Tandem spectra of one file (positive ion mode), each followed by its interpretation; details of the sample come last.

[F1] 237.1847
55.935, 11;
57.071, 10 <C4H9+>;
69.070, 10 <C5H9+>;
81.070, 27 <C6H9+>;
93.071, 10 <C7H9+>;
95.086, 59 <C7H11+>;
107.086, 34 <C8H11+>;
109.101, 36 <C8H13+>;
119.085, 10 <C9H11+>;
121.101, 37 <C9H13+>;
123.117, 14 <C9H15+>;
135.080, 10 <C9H11O+>;
135.117, 11 <C10H15+>;
175.148, 13 <C13H19+ loss of C2H6O2>;
177.164, 100 <C13H21+ loss of C2H4O2>;
181.122, 9 <C11H17O2+ loss of C4H8>;
201.163, 20 <C15H21+ loss of 2 H2O>;
201.922, 10;
213.923, 26;
219.174, 33 <C15H23O+ loss of H2O>;
224.211, 11;
237.184, 25 <precursor>
Interpretation: Likely formula C15H24O2 ([M+H]+, ion C15H25O2+). Elutes at 299 s.

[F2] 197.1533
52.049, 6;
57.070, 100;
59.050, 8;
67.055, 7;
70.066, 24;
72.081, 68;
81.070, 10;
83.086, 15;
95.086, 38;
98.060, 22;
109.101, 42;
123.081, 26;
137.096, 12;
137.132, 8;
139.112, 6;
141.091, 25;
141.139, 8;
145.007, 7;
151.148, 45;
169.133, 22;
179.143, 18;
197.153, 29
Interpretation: Losses from the precursor: H2O to 179.143, CH2O2 to 151.148, C4H8 to 141.091. By mass alone: 169.133 C9H17N2O+, 151.148 C11H19+, 141.139 C8H17N2+, 141.091 C8H13O2+, 139.112 C9H15O+, 137.132 C10H17+, 137.096 C9H13O+, 123.081 C8H11O+, 109.101 C8H13+, 95.086 C7H11+, 83.086 C6H11+, 81.070 C6H9+, 67.055 C5H7+. Elutes at 364 s.

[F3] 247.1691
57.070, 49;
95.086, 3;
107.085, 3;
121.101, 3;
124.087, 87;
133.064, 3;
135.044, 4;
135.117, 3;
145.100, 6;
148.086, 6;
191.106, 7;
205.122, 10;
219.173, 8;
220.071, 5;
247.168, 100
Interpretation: The ion at 124.087 would be the monomer if this is a proton-bound dimer. Losses from the precursor: C3H6 to 205.122. Elutes at 343 s.

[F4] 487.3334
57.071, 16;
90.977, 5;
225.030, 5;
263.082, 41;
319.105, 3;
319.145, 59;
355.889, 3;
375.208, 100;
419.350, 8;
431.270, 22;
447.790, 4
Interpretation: Likely formula C30H47O3P ([M+H]+, ion C30H48O3P+). Elutes at 387 s.

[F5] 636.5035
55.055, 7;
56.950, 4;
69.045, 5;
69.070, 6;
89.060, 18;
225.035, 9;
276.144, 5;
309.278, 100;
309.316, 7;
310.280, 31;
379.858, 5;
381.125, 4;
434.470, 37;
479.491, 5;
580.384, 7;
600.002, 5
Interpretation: By mass alone: 89.060 C4H9O2+, 69.070 C5H9+. Possible markers: 89.060 (polyethylene glycol unit). Elutes at 365 s.

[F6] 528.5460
57.070, 14 <C4H9+>;
74.097, 100 <C4H12N+>;
94.866, 3;
97.901, 3;
217.959, 4;
219.954, 4;
280.170, 4;
303.322, 6
Interpretation: Tentatively Palmitamide, CCCCCCCCCCCCCCCC(N)=O or a related isomer (C16H33NO, [2M+NH4]+). Another ion of the same compound would help confirm this. Elutes at 409 s.

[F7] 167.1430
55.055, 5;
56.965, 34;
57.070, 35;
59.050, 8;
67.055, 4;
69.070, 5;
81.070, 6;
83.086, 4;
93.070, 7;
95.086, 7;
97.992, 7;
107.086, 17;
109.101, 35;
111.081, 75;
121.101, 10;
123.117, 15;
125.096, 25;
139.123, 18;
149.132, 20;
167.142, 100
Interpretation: Losses from the precursor: H2O to 149.132, C3H6 to 125.096, C2H6O to 121.101, C4H8 to 111.081. By mass alone: 149.132 C11H17+, 139.123 C8H15N2+, 125.096 C8H13O+, 123.117 C9H15+, 121.101 C9H13+, 111.081 C7H11O+, 109.101 C8H13+, 107.086 C8H11+, 95.086 C7H11+, 93.070 C7H9+, 83.086 C6H11+, 81.070 C6H9+, 69.070 C5H9+, 67.055 C5H7+. Elutes at 268 s.

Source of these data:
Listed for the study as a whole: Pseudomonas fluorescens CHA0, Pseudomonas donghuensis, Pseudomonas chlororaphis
Instrument: Q Exactive HF
Preparation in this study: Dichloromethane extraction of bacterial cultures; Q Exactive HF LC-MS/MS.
Extract: dichloromethane
Project: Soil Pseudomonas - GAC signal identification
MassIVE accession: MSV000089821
